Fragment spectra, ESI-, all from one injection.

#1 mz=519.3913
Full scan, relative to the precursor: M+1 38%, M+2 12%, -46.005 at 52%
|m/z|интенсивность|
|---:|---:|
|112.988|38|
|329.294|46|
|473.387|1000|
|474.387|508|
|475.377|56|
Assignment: The ion is C28H55O8-. This scan alone may not settle the call. (p = 0.95). Retention 10.1 min.
Fragment ions: 473.387 C27H53O6-

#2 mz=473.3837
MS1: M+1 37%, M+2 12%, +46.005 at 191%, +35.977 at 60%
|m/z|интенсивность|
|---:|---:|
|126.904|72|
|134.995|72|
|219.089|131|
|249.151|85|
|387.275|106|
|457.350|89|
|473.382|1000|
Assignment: Ion formula probably C27H53O6-. This ion alone may not settle the call. Retention 10.1 min.

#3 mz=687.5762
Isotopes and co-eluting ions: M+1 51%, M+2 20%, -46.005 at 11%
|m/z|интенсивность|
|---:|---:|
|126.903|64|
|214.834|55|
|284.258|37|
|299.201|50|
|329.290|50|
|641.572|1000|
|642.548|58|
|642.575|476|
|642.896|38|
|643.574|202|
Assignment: Likely inorganic or metal-containing ion. (p = 0.80). Retention 10.1 min.

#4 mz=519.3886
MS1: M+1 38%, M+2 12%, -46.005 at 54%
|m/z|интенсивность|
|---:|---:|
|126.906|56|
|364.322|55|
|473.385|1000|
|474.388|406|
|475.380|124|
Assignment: The ion is C28H55O8-. This scan alone may not settle the call. (p = 0.92). Retention 10.1 min.
Fragment ions: 473.385 C27H53O6-

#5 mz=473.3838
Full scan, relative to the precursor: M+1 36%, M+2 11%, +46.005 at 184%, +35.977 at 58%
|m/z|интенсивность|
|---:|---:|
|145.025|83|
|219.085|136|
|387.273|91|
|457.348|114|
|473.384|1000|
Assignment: Ion formula probably C27H53O6-. This ion alone may not settle the call. Retention 10.1 min.

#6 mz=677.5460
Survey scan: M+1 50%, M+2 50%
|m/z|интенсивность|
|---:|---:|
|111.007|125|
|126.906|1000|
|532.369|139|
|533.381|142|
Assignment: Likely inorganic or metal-containing ion. This scan alone may not settle the call. (p = 0.78). Retention 10.1 min.

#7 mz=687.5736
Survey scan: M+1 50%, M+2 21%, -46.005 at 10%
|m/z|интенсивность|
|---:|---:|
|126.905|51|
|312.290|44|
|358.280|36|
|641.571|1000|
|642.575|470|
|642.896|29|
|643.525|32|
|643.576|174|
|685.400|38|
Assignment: Likely inorganic or metal-containing ion. (p = 0.80). Retention 10.2 min.

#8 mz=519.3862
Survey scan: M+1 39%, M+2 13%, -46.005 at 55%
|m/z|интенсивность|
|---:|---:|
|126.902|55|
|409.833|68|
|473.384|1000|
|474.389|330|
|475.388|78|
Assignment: Formula candidates: C32H55O3S- 0.10. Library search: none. Retention 10.2 min.

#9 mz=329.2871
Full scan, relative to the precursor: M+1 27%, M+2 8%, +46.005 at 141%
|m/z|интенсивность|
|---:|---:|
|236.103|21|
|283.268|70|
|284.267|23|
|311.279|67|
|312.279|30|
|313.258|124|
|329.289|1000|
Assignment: Ion formula probably C20H41OS-. This scan alone may not settle the call. (p = 0.69). Retention 10.2 min.
Fragment ions: 311.279 C20H39S-; 313.258 C19H37OS-; 329.289 C20H41OS- (precursor)

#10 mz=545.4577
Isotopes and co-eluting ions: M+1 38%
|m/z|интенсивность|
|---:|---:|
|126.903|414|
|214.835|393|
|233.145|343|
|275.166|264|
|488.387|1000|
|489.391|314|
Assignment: Ion formula probably C35H61O4-. Retention 10.2 min.

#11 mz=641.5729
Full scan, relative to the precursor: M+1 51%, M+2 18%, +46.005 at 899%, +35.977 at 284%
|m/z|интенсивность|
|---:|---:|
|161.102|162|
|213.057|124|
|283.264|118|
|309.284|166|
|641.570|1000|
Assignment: Ion formula probably C39H77O6-. Retention 10.2 min.

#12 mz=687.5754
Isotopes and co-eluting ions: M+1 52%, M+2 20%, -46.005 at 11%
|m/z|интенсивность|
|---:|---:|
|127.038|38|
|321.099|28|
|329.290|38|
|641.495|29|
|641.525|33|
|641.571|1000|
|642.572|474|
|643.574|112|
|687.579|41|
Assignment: Likely inorganic or metal-containing ion. (p = 0.80). Retention 10.2 min.

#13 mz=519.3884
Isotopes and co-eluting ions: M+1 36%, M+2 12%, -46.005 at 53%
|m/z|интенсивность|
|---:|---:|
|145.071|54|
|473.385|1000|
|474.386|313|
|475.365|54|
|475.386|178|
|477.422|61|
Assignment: The ion is C28H55O8-. This scan alone may not settle the call. (p = 0.96). Retention 10.2 min.
Fragment ions: 473.385 C27H53O6-; 475.365 C26H51O7-

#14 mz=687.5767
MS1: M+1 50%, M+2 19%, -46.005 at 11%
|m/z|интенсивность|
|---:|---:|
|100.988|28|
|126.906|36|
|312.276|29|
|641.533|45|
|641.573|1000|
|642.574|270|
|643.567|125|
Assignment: Likely inorganic or metal-containing ion. (p = 0.80). Retention 10.2 min.

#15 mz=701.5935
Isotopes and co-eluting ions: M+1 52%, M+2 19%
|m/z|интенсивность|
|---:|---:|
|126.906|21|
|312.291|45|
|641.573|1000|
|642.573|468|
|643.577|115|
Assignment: Ion formula probably C41H81O8-. This ion alone may not settle the call. (p = 0.64). Retention 10.2 min.
Fragment ions: 641.573 C39H77O6-

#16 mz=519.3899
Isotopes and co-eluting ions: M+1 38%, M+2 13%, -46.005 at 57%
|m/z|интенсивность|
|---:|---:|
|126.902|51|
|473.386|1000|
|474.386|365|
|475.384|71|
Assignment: The ion is C28H55O8-. This scan alone may not settle the call. (p = 0.96). Retention 10.2 min.
Fragment ions: 473.386 C27H53O6-

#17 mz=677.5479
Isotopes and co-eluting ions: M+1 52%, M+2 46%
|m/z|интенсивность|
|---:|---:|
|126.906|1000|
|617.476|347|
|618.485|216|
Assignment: Likely inorganic or metal-containing ion. This scan alone may not settle the call. (p = 0.78). Retention 10.2 min.

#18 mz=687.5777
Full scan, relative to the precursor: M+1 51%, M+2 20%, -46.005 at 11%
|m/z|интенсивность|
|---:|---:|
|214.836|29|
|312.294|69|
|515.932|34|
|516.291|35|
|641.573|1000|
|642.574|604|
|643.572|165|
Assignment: Likely inorganic or metal-containing ion. (p = 0.80). Retention 10.3 min.

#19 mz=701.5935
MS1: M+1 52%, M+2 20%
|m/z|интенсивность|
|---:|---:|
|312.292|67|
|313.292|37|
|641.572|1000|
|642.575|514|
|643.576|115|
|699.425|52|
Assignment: Ion formula probably C41H81O8-. This ion alone may not settle the call. (p = 0.67). Retention 10.3 min.
Fragment ions: 641.572 C39H77O6-

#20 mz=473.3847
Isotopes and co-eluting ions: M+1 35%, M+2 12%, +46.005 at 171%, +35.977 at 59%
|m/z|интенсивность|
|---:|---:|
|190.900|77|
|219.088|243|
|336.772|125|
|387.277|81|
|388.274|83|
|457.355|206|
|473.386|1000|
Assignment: Ion formula probably C27H53O6-. This scan alone may not settle the call. (p = 0.82). Retention 10.3 min.
Fragment ions: 219.088 C9H15O6-; 387.277 C21H39O6-; 457.355 C26H49O6-; 473.386 C27H53O6- (precursor)

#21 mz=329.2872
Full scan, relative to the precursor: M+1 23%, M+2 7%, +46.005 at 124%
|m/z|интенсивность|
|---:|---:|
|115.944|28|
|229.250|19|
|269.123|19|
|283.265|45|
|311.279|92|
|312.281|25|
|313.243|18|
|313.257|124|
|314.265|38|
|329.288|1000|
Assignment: Ion formula probably C20H41OS-. This scan alone may not settle the call. Retention 10.3 min.

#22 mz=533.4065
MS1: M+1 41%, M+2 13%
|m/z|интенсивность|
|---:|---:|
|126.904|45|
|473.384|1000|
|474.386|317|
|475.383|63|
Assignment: Ion formula probably C29H57O8-. This ion alone may not settle the call. (p = 0.60). Retention 10.3 min.
Fragment ions: 473.384 C27H53O6-

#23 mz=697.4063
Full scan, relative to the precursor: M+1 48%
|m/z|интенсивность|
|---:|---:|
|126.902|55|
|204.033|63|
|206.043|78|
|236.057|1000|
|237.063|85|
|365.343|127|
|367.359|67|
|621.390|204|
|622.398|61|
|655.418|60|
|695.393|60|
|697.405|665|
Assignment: Formula: undetermined. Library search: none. Retention 10.3 min.

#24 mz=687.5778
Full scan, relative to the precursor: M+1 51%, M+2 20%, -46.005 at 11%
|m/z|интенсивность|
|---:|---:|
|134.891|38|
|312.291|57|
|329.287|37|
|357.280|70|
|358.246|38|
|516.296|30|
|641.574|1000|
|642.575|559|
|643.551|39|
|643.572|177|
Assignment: Likely inorganic or metal-containing ion. (p = 0.80). Retention 10.3 min.

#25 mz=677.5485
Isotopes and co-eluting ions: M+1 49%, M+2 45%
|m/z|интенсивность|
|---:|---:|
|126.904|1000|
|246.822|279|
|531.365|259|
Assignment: Likely inorganic or metal-containing ion. This scan alone may not settle the call. (p = 0.78). Retention 10.3 min.

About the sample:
Sample origin: Asparagopsis taxiformis
Acquired on: Bruker timsTOF
Study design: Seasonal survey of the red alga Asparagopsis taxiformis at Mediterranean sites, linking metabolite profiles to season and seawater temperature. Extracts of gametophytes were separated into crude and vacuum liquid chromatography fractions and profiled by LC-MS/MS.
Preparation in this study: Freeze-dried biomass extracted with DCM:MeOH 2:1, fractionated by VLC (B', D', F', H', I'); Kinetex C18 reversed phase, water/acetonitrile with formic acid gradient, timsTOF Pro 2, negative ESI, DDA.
Time: Fall
Sampling year: 2021
Material: gametophyte thalli
Run details: sample source: sample
Dataset: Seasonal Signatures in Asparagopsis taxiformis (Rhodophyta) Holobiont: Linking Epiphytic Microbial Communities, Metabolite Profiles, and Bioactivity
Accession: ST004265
